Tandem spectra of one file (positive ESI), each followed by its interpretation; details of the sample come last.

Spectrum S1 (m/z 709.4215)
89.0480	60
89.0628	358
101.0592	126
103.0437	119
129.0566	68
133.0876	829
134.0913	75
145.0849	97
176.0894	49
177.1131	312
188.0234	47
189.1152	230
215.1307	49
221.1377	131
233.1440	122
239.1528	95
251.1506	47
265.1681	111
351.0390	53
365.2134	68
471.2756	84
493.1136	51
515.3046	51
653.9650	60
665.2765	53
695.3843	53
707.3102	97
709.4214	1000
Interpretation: Tentative composition C31H65O17+. This ion alone may not settle the call. Some main peaks are unassigned, so the spectrum may be mixed. RT 189 s.

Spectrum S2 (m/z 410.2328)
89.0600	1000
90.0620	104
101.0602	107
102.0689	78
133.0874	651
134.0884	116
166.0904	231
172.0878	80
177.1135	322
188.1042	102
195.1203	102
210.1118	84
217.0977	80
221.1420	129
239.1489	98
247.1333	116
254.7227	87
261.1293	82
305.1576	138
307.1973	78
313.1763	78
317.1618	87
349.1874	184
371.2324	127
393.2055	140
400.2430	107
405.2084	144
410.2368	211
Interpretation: Precursor loses NH3 to 393.2055. Fragments with one fitting formula: 101.0602 C5H9O2+, 89.0600 C4H9O2+. RT 196 s.

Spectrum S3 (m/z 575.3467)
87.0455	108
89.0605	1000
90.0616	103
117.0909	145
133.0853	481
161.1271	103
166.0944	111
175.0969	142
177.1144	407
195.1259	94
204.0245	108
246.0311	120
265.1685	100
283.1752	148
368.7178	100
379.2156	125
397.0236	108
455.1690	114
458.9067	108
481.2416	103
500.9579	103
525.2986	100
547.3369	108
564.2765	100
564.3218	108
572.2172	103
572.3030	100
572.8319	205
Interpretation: [M+H]+ of C26H54O11S; probably CCCCCCCCCCCCOCCOCCOCCOCCOCCOCCOCCOS(=O)(=O)O or a near isomer. RT 215 s.

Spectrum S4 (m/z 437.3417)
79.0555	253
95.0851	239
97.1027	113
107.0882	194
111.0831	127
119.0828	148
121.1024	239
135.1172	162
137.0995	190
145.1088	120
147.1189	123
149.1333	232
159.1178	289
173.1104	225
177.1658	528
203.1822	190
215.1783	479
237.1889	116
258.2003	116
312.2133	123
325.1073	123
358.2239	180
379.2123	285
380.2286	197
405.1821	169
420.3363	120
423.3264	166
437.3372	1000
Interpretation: Tentative composition C30H45O2+. RT 361 s.

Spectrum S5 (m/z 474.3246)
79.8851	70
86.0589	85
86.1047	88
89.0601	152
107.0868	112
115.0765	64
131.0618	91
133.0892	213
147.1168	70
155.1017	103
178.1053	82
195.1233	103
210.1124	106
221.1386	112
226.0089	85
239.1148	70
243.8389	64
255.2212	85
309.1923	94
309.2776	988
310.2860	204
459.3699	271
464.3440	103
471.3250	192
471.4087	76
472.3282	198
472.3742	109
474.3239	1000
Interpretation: Fragments with one fitting formula: 147.1168 C11H15+, 89.0601 C4H9O2+, 86.0589 C4H8NO+. RT 462 s.

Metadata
Organism or sample type: Homo sapiens
Instrument: maXis
Study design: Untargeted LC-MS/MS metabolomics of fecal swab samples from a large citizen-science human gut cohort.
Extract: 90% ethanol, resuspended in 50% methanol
Clinical group: unhealthy (not otherwise specified)
Material: feces
Title: AmericanGut3K dataset
MassIVE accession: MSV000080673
